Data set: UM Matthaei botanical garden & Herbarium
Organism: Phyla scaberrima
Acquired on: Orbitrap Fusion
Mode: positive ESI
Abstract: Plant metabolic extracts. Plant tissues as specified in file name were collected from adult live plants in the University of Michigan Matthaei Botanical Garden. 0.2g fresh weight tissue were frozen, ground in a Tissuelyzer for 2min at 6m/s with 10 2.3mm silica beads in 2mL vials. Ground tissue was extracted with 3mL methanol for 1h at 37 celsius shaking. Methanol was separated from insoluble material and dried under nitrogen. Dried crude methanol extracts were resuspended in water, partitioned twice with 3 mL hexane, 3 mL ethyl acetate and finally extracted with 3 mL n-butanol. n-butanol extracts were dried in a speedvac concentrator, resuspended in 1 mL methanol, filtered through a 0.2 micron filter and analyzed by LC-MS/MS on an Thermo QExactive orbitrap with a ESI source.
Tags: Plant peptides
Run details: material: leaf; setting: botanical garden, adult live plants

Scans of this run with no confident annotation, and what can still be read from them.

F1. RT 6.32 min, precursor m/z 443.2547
'443.2539' '84' <precursor>, '426.2286' '11' <C25H32NO5+ (NH3 lost)>, '425.2455' '11', '414.2278' '6' <C24H32NO5+ (CH3N lost)>, '369.1804' '65' <C21H25N2O4+ (C4H10O lost)>, '352.1939' '7', '352.1538' '100', '351.1701' '32', '340.1542' '63' <C20H22NO4+>, '337.9194' '8', '337.8844' '7', '316.3571' '4', '315.2021' '4', '311.1699' '4', '308.1280' '9', '267.1495' '12' <C17H19N2O+>, '183.0655' '8' <C9H11O4+>, '170.0970' '5' <C12H12N+>, '155.0706' '4' <C8H11O3+>, '144.0808' '73' <C10H10N+>, '139.0391' '20' <C7H7O3+>, '125.8479' '4', '117.0915' '10' <C6H13O2+>, '115.0757' '4' <C6H11O2+>, '91.0964' '4', '59.0499' '22' <C3H7O+>, '57.0343' '4'
C25H35N2O5+; most likely C25H34N2O5 as [M+H]+. No structure assigned.

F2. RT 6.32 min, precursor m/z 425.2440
'425.2430' '100' <precursor>, '351.1700' '13' <C21H23N2O3+ (C4H10O lost)>, '323.1753' '17' <C20H23N2O2+>, '319.1441' '4', '307.1444' '1' <C19H19N2O2+>, '294.1480' '1', '291.1487' '5' <C19H19N2O+>, '280.1325' '3' <C18H18NO2+>, '267.1490' '1' <C17H19N2O+>, '263.1544' '1' <C18H19N2+>, '251.1539' '2' <C17H19N2+>, '249.1388' '1' <C17H17N2+>, '249.1144' '1', '248.1077' '1' <C17H14NO+>, '244.0965' '1' <C14H14NO3+>, '234.1271' '1', '226.0859' '1' <C14H12NO2+>, '223.1228' '10' <C15H15N2+>, '220.1119' '2' <C16H14N+>, '216.1020' '1', '212.0703' '1', '194.0601' '1' <C13H8NO+>, '170.0967' '1' <C12H12N+>, '144.0809' '3' <C10H10N+>, '122.0969' '1' <C8H12N+>, '117.0910' '1', '108.0809' '1' <C7H10N+>, '59.0499' '2' <C3H7O+>
C25H33N2O4+; most likely C25H32N2O4 as [M+H]+. No structure assigned.

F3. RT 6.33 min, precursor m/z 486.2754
'486.2816' '42', '454.2523' '11', '372.9805' '2', '367.2019' '2', '365.1864' '23' <C22H25N2O3+>, '353.1877' '4', '281.1647' '100' <C18H21N2O+>, '279.1498' '10' <C18H19N2O+>, '272.1646' '5' <C17H22NO2+>, '270.1486' '17' <C17H20NO2+>, '257.1660' '3', '229.1338' '5' <C14H17N2O+>, '218.1175' '5' <C13H16NO2+>, '201.1030' '3', '200.1070' '31' <C13H14NO+>, '198.0908' '2', '188.1070' '4', '186.0910' '2', '185.1084' '2', '180.1024' '4' <C10H14NO2+>, '177.1693' '2', '174.0913' '33' <C11H12NO+>, '167.9803' '2', '159.9413' '1', '105.0702' '3', '68.0502' '3'
C30H36N3O3+; most likely C30H35N3O3 as [M+H]+. No structure assigned.

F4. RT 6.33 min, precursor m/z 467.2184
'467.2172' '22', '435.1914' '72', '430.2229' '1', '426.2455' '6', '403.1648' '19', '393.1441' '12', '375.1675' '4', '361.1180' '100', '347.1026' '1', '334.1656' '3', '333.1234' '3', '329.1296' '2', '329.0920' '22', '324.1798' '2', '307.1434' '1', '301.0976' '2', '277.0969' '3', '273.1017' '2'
Mass differences fit CH4O to 435.1914. Ranked ion formulas (unconfirmed): C26H31N2O6+ 0.13.

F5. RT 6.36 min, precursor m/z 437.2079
'437.2067' '100' <precursor>, '405.1784' '1', '363.1335' '34' <C21H19N2O4+ (C4H10O lost)>, '335.1389' '2' <C20H19N2O3+>, '331.1075' '16', '319.1071' '1', '304.1215' '2', '303.1131' '3' <C19H15N2O2+>, '107.8777' '1', '84.9600' '1'
Ion formula C25H29N2O5+; adduct and structure open. This scan alone may not settle the call.

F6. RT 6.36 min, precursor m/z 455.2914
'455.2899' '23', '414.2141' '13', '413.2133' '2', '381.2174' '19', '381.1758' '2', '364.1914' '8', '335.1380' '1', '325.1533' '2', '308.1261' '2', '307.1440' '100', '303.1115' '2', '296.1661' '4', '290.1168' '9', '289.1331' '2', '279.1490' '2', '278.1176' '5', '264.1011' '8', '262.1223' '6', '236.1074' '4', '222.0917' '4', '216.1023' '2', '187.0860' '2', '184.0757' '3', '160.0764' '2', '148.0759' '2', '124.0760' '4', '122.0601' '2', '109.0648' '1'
Tentative composition C27H39N2O4+. Some main peaks are unassigned, so the spectrum may be mixed.

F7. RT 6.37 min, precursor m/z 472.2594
'472.2552' '13' <precursor>, '440.2287' '4', '337.9195' '1', '324.1410' '1', '288.1593' '100' <C17H22NO3+>, '287.1457' '2', '286.1440' '2', '258.1489' '2', '244.1331' '74' <C15H18NO2+>, '240.1222' '1', '239.1177' '1', '212.1073' '6' <C14H14NO+>, '171.2233' '1', '105.0705' '2'
Tentative composition C29H34N3O3+.

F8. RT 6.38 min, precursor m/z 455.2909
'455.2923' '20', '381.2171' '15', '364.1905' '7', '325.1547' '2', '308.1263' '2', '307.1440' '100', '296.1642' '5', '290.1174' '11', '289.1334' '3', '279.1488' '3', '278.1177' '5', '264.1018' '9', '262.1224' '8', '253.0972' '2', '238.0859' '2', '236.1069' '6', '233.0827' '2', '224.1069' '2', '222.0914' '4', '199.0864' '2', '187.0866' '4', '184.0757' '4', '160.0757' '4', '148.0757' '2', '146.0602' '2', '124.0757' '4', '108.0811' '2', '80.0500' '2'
Tentative composition C27H39N2O4+. Some main peaks are unassigned, so the spectrum may be mixed.

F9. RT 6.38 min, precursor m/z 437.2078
'437.2067' '100' <precursor>, '420.7396' '1', '405.1826' '1', '363.1331' '23' <C21H19N2O4+ (C4H10O lost)>, '335.1383' '8' <C20H19N2O3+>, '331.1071' '10', '319.1059' '1', '304.1203' '1', '303.1123' '3' <C19H15N2O2+>, '258.1826' '1', '127.8867' '1'
Ion formula C25H29N2O5+; adduct and structure open. This scan alone may not settle the call.

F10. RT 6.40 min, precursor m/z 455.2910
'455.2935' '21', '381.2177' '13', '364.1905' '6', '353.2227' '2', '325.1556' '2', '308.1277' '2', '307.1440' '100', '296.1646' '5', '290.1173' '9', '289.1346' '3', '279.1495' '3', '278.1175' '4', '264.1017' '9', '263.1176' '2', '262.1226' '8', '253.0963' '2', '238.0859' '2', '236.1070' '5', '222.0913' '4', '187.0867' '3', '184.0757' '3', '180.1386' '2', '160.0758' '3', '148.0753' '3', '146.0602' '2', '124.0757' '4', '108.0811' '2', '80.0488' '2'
Tentative composition C27H39N2O4+. Some main peaks are unassigned, so the spectrum may be mixed.

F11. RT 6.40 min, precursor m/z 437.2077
'437.2067' '100' <precursor>, '393.1786' '3', '381.1427' '2', '363.1331' '17' <C21H19N2O4+ (C4H10O lost)>, '335.1388' '15' <C20H19N2O3+>, '331.1068' '3', '303.1135' '2' <C19H15N2O2+>, '284.3403' '1', '280.1210' '2' <C17H16N2O2+•>, '275.1181' '1' <C18H15N2O+>, '265.0429' '1', '248.1304' '4' <C17H16N2+•>, '182.8621' '1', '177.8488' '1', '162.0376' '1', '121.0336' '1', '98.0577' '1'
Ion formula C25H29N2O5+; adduct and structure open. This scan alone may not settle the call.

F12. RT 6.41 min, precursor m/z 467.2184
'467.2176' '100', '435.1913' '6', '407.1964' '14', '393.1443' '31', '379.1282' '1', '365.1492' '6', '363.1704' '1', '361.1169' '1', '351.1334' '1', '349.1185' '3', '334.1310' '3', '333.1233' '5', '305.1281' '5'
Mass differences fit CH4O to 435.1913, C2H4O2 to 407.1964. Ranked ion formulas (unconfirmed): C26H31N2O6+ 0.41.

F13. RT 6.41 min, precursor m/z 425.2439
'425.2464' '100' <precursor>, '396.1788' '3', '351.2079' '16' <C22H27N2O2+ (C3H6O2 lost)>, '351.1696' '28' <C21H23N2O3+ (C4H10O lost)>, '332.6547' '4', '323.1755' '32' <C20H23N2O2+>, '319.1440' '6', '291.1502' '7' <C19H19N2O+>, '282.1304' '3', '281.1269' '3', '280.1334' '4' <C18H18NO2+>, '267.1491' '2' <C17H19N2O+>, '251.1551' '4' <C17H19N2+>, '249.1388' '4' <C17H17N2+>, '248.1075' '2' <C17H14NO+>, '223.1231' '17' <C15H15N2+>, '220.1127' '3' <C16H14N+>, '209.2401' '1', '185.1066' '2' <C12H13N2+>, '169.0765' '3' <C11H9N2+>, '156.0807' '2' <C11H10N+>, '147.8718' '1', '144.0809' '6' <C10H10N+>, '117.0912' '4' <C6H13O2+>, '109.0659' '2', '108.0809' '3' <C7H10N+>, '105.0703' '3' <C8H9+>, '59.0499' '9' <C3H7O+>
C25H33N2O4+; most likely C25H32N2O4 as [M+H]+. No structure assigned.

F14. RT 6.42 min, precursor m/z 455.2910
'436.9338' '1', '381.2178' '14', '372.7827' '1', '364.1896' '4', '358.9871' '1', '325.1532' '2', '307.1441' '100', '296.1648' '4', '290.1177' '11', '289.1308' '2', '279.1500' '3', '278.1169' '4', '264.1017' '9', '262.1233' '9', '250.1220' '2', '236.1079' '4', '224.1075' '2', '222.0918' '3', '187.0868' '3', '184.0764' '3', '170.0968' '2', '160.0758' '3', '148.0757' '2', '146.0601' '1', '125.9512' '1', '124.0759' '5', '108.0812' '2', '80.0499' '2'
Tentative composition C27H39N2O4+. Some main peaks are unassigned, so the spectrum may be mixed.

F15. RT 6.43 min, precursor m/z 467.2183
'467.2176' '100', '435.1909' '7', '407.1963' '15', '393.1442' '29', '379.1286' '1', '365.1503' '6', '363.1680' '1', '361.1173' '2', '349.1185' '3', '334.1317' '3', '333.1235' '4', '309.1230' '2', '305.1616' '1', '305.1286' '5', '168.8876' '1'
Mass differences fit C2H4O2 to 407.1963. Ranked ion formulas (unconfirmed): C26H31N2O6+ 0.51. The first would be C26H30N2O6 as [M+H]+. Assuming C26H31N2O6+: main product ions: 435.1909 C25H27N2O5+, 407.1963 C24H27N2O4+, 393.1442 C22H21N2O5+, 379.1286 C21H19N2O5+, 365.1503 C21H21N2O4+, 349.1185 C20H17N2O4+, 333.1235 C20H17N2O3+, 309.1230 C18H17N2O3+, 305.1286 C19H17N2O2+.

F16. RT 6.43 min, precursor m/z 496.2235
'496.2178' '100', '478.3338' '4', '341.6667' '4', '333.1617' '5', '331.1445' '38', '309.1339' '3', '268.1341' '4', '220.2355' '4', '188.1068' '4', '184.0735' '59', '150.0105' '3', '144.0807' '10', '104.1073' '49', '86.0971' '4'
Fragments with one fitting formula: 144.0807 C10H10N+, 104.1073 C5H14NO+.

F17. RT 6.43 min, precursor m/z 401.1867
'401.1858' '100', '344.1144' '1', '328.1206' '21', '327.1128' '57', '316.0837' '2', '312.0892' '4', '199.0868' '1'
Ranked ion formulas (unconfirmed): C25H25N2O3+ 0.40.

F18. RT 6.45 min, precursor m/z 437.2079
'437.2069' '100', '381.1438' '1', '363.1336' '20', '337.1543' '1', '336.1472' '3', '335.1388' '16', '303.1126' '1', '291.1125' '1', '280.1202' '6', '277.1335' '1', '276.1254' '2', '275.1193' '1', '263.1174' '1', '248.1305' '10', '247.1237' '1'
Ranked ion formulas (unconfirmed): C25H29N2O5+ 0.35.

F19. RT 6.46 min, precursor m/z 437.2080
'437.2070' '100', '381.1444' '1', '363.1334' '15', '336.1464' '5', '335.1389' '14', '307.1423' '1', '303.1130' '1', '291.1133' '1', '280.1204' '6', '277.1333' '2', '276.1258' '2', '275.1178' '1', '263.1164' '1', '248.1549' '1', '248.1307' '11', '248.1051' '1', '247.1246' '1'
Ranked ion formulas (unconfirmed): C25H29N2O5+ 0.22.
